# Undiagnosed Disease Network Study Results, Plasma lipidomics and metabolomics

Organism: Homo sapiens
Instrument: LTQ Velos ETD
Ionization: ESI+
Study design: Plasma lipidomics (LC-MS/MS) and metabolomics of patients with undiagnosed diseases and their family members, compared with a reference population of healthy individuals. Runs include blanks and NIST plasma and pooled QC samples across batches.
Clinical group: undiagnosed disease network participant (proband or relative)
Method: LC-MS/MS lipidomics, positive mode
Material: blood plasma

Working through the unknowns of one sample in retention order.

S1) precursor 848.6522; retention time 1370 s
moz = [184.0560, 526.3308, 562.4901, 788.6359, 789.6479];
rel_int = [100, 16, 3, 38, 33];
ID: Tentative composition C50H91NO7P+. A better scan would help confirm this.

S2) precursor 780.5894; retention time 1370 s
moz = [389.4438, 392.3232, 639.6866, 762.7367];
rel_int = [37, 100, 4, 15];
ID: Tentative composition C45H83NO7P+. A better scan would help confirm this.

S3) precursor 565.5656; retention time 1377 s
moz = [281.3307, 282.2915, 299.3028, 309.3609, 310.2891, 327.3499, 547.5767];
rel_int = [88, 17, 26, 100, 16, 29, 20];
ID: Ion formula C36H73N2O2+; adduct and structure open. A better scan would help confirm this. Much of the strong signal is not assigned to this ion.

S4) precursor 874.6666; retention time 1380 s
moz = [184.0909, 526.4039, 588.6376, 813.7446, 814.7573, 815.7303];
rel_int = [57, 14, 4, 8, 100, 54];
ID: Tentative composition C52H93NO7P+. A better scan would help confirm this. Much of the strong signal is not assigned to this ion.

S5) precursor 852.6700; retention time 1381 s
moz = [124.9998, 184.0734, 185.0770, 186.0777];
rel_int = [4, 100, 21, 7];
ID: Likely the lipid PC O-42:5 (C50H92NO7P, [M+H]+). What was isolated is the M+2 isotope of that ion. (p = 0.70)

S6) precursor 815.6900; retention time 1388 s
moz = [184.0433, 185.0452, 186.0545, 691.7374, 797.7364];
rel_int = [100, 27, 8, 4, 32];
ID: A weak lead: SM 42:2;O2, C47H93N2O6P, [M+H]+. What was isolated is the M+2 isotope of that ion. (p = 0.68)

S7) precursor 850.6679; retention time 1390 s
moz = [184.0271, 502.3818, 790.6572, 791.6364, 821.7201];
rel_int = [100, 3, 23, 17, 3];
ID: Tentative composition C50H93NO7P+. A better scan would help confirm this.

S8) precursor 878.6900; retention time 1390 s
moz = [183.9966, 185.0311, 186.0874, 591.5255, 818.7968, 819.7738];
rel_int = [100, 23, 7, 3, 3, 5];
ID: Tentative composition C52H95NO7P+. What was isolated is the M+2 isotope of that ion.

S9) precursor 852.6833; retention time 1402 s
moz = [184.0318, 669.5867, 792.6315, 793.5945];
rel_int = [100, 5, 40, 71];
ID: Tentative composition C50H95NO7P+. A better scan would help confirm this.

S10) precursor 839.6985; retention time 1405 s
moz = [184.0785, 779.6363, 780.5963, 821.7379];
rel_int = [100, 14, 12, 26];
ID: Tentative composition C49H96N2O6P+. Much of the strong signal is not assigned to this ion.

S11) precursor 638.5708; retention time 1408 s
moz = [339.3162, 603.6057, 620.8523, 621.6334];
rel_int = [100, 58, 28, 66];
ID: Tentative composition C39H76NO5+. A better scan would help confirm this. Much of the strong signal is not assigned to this ion.

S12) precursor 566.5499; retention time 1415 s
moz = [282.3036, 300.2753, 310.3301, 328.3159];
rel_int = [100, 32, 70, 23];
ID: Tentative composition C36H72NO3+. Much of the strong signal is not assigned to this ion.

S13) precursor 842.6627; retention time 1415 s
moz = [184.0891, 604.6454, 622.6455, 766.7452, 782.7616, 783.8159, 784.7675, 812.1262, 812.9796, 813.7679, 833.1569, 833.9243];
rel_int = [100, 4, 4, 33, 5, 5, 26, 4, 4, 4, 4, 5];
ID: A weak lead: PC 40:2, C48H92NO8P, [M+H]+. A better scan would help confirm this. (p = 0.68)

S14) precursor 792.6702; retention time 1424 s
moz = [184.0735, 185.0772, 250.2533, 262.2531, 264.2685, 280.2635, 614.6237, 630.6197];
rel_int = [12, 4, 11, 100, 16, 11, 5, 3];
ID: A weak lead: HexCer 42:2;O2, C48H91NO8, [M+H-H2O]+. (p = 0.61).
Peak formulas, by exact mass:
- 184.0735 C9H12O4+•
- 250.2533 C17H32N+
- 262.2531 C18H32N+
- 264.2685 C18H34N+
- 280.2635 C18H34NO+
- 614.6237 C42H80NO+ (C6H10O6 lost)

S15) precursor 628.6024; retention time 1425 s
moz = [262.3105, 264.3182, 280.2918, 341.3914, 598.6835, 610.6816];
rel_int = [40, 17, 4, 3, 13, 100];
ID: Likely inorganic or metal-containing ion. A better scan would help confirm this. (p = 0.78)

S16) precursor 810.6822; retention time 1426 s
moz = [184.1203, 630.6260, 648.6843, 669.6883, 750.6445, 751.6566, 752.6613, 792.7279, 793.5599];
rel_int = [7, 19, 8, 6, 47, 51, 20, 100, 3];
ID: Tentative composition C48H92NO8+. Much of the strong signal is not assigned to this ion.

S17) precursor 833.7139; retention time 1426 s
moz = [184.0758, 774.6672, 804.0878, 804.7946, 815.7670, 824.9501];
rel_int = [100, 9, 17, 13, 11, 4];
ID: A weak lead: PC O-39:1, C47H94NO7P, [M+NH4]+. A better scan would help confirm this. (p = 0.67).
Peak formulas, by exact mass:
- 184.0758 C12H10NO+

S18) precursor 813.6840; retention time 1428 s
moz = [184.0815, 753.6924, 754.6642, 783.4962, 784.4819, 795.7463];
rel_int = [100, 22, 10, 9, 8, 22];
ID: Tentative composition C47H94N2O6P+. A better scan would help confirm this.

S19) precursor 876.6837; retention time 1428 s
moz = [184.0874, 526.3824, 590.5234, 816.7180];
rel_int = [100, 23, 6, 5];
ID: Tentative composition C52H95NO7P+. A better scan would help confirm this. (p = 0.75).
Peak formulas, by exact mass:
- 184.0874 C13H12O+•

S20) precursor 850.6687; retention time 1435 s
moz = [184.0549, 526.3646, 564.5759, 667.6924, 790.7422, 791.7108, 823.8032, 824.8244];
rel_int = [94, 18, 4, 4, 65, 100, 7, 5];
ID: Tentative composition C50H93NO7P+. A better scan would help confirm this. Much of the strong signal is not assigned to this ion.

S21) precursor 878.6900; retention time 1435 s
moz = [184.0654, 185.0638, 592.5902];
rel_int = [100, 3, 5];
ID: Tentative composition C52H95NO7P+. What was isolated is the M+2 isotope of that ion. (p = 0.71)

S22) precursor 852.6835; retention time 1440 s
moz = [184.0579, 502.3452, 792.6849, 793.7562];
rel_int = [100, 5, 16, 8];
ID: Tentative composition C50H95NO7P+. A better scan would help confirm this.
